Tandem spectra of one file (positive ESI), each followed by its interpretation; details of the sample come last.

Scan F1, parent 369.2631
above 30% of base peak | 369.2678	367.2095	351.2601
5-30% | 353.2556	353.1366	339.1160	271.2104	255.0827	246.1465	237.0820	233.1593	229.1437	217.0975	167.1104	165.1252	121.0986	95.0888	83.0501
Best ion formula, uncertain: C21H37O5+. A better scan would help confirm this. Much of the strong signal is not assigned to this ion. It comes off at 4.0 min.

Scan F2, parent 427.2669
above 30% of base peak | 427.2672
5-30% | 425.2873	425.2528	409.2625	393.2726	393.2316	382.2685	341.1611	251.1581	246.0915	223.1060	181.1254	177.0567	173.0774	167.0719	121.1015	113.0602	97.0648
Low-mass fragments fit 121.1015 C9H13+, 113.0602 C6H9O2+, 97.0648 C6H9O+. It comes off at 4.0 min.

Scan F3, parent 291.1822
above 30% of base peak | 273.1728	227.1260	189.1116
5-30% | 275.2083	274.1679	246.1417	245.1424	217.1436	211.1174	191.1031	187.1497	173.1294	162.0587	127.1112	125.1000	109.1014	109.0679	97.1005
Neutral losses: H2O to 273.1728. Low-mass fragments fit 109.1014 C8H13+. It comes off at 4.0 min.

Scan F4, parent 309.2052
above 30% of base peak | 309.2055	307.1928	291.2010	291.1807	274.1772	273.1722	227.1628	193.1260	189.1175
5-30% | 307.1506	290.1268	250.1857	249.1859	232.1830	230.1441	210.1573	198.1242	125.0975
Best ion formula, uncertain: C18H29O4+. A better scan would help confirm this. Much of the strong signal is not assigned to this ion. It comes off at 4.0 min.

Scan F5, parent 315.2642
above 30% of base peak | 212.2011 [C13H26NO+]
5-30% | 315.2635 [C17H35N2O3+ precursor]	213.2051
below 5% | 313.1636
Tentatively 2-[3-(decanoylamino)propyl-dimethylazaniumyl]acetate, CCCCCCCCCC(=O)NCCC[N+](C)(C)CC(=O)[O-] (C17H34N2O3, [M+H]+). It comes off at 4.0 min.
Chance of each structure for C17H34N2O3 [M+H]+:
0.68 2-[3-(decanoylamino)propyl-dimethylazaniumyl]acetate, CCCCCCCCCC(=O)NCCC[N+](C)(C)CC(=O)[O-]
0.32 something else

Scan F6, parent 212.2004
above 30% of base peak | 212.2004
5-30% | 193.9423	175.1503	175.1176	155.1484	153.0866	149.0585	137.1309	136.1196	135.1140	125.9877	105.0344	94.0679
Best ion formula, uncertain: C13H26NO+. A better scan would help confirm this. It comes off at 4.0 min.

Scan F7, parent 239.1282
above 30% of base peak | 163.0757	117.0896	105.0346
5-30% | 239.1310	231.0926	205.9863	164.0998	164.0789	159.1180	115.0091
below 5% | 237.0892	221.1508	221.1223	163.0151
Composition C13H19O4+; not identified further. A better scan would help confirm this. It comes off at 4.1 min.

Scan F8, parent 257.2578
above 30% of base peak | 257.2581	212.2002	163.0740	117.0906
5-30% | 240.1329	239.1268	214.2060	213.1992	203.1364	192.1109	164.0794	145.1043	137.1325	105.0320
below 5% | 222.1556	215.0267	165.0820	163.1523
Best ion formula, uncertain: C15H33N2O+. A better scan would help confirm this. It comes off at 4.1 min.

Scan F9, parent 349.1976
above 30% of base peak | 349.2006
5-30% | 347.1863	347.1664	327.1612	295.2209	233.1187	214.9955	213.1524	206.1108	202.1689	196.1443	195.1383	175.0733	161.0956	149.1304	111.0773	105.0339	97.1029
Best ion formula, uncertain: C18H30NaO5+. A better scan would help confirm this. It comes off at 4.1 min.

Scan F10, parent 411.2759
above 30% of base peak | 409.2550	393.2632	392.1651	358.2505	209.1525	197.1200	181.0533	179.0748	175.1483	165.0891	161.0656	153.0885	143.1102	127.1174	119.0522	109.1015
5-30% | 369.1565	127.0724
Best ion formula, uncertain: C23H39O6+. A better scan would help confirm this. Much of the strong signal is not assigned to this ion. It comes off at 4.1 min.

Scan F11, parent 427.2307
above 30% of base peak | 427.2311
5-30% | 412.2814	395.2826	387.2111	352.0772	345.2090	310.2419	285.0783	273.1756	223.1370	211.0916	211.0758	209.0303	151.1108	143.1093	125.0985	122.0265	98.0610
Composition C20H36NaO8+; not identified further. This ion alone may not settle the call. It comes off at 4.1 min.

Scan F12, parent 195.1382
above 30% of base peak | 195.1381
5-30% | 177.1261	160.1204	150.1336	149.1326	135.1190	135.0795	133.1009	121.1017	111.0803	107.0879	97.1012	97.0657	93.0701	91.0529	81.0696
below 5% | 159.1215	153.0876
Composition C12H19O2+; not identified further. It comes off at 4.2 min.

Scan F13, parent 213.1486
above 30% of base peak | 213.1494 [C12H21O3+ precursor]	195.1376 [C12H19O2+ loss of H2O]	149.1341	135.1165 [C10H15+ loss of C2H6O3]
5-30% | 196.1369	178.1313	177.1246	167.1414	159.1168 [C12H15+ loss of 3 H2O]	133.0982	127.0759 [C7H11O2+ loss of C5H10O]	121.1021 [C9H13+ loss of C3H8O3]	111.0826	97.0654 [C6H9O+]	95.0459	93.0716	91.0535 [C7H7+]	81.0702 [C6H9+]
C12H21O3+; most likely C12H20O3 as [M+H]+. No structure assigned. A better scan would help confirm this. It comes off at 4.2 min.

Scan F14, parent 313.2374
above 30% of base peak | 295.2260 [C18H31O3+ loss of H2O]	277.2159 [C18H29O2+ loss of 2 H2O]
5-30% | 296.2274	278.2234 [C18H30O2+•]	259.2115	213.1472	196.1438	195.1405	179.1421	173.1173 [C9H17O3+]	167.1447	165.1282 [C11H17O+]	151.1107	149.1345	149.0606 [C9H9O2+]	133.1034	109.1023	107.0862 [C8H11+]
C18H33O4+; most likely C18H32O4 as [M+H]+. No structure assigned. A better scan would help confirm this. It comes off at 4.2 min.

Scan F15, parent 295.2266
above 30% of base peak | 295.2285 [C18H31O3+ precursor]	277.2157 [C18H29O2+ loss of H2O]
5-30% | 293.2115	278.2196	277.1813	259.2043	252.1730	201.1714	189.1119	175.1123	163.1127 [C11H15O+]	153.0870	151.1102	149.1318 [C11H17+]	125.0979	113.0986	109.1005 [C8H13+]	107.0897
C18H31O3+; most likely C18H30O3 as [M+H]+. No structure assigned. It comes off at 4.2 min.
Chance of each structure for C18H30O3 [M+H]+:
0.10 8-(5-hexylfuran-2-yl)octanoic acid, CCCCCCc1ccc(CCCCCCCC(=O)O)o1
0.04 OPC-8, CCC=CCC1C(=O)CCC1CCCCCCCC(=O)O
0.86 something else

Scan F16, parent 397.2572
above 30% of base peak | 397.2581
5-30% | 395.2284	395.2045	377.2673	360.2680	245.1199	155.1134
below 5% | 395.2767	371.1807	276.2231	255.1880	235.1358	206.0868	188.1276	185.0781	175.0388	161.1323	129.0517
Low-mass fragments fit 161.1323 C12H17+. It comes off at 4.2 min.

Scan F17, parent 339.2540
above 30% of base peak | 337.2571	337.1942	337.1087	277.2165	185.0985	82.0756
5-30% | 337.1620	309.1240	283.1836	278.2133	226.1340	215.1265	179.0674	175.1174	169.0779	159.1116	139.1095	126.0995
Best ion formula, uncertain: C20H35O4+. A better scan would help confirm this. Much of the strong signal is not assigned to this ion. It comes off at 4.2 min.

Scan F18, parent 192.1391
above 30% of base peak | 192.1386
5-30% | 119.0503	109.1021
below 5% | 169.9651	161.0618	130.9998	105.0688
Best ion formula, uncertain: C12H18NO+. A better scan would help confirm this. It comes off at 4.2 min.

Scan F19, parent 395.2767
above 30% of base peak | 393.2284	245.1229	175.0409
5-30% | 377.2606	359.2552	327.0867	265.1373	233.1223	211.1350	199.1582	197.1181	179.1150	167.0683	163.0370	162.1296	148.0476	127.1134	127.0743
Neutral losses: 2 H2O to 359.2552. It comes off at 4.2 min.

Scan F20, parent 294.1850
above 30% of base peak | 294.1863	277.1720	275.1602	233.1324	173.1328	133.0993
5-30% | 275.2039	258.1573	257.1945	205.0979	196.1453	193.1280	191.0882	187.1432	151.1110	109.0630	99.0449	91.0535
Tentatively Amitriptylinoxide, C[N+](C)([O-])CCC=C1c2ccccc2CCc2ccccc21 (C20H23NO, [M+H]+). Much of the strong signal is not assigned to this ion. It comes off at 4.2 min.

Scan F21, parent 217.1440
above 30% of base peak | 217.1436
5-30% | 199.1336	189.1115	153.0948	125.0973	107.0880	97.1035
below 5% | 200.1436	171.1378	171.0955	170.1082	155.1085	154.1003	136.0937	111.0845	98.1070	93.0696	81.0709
Composition C11H21O4+; not identified further. A better scan would help confirm this. It comes off at 4.3 min.

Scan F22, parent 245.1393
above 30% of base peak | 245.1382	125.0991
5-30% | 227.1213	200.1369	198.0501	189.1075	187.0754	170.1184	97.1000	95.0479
Best ion formula, uncertain: C12H21O5+. A better scan would help confirm this. It comes off at 4.3 min.

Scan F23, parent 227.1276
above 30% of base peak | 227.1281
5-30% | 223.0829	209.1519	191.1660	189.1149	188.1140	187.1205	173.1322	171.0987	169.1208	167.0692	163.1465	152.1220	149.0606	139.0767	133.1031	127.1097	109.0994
Best ion formula, uncertain: C12H19O4+. The call may need more than this one scan. It comes off at 4.3 min.

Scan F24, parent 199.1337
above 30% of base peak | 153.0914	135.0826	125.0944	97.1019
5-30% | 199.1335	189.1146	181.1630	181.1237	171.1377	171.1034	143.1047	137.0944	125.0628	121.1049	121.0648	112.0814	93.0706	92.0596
Composition C11H19O3+; not identified further. A better scan would help confirm this. Much of the strong signal is not assigned to this ion. It comes off at 4.3 min.

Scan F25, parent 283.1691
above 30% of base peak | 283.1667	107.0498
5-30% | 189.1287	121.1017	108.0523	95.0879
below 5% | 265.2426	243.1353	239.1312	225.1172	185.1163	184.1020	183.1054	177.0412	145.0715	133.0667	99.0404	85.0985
Low-mass fragments fit 121.1017 C9H13+, 107.0498 C7H7O+. Formula candidates: C19H23O2+ 0.13. It comes off at 4.3 min.

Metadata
Organism or sample type: Homo sapiens
Acquired on: maXis
Preparation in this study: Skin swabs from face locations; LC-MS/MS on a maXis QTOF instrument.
Time: day 1, 0 hours after first use
Treatment: Colgate facial cleanser
Material: facial skin swab
Study: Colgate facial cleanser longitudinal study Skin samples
Keywords: Facial cleanser, skin, temporal
Repository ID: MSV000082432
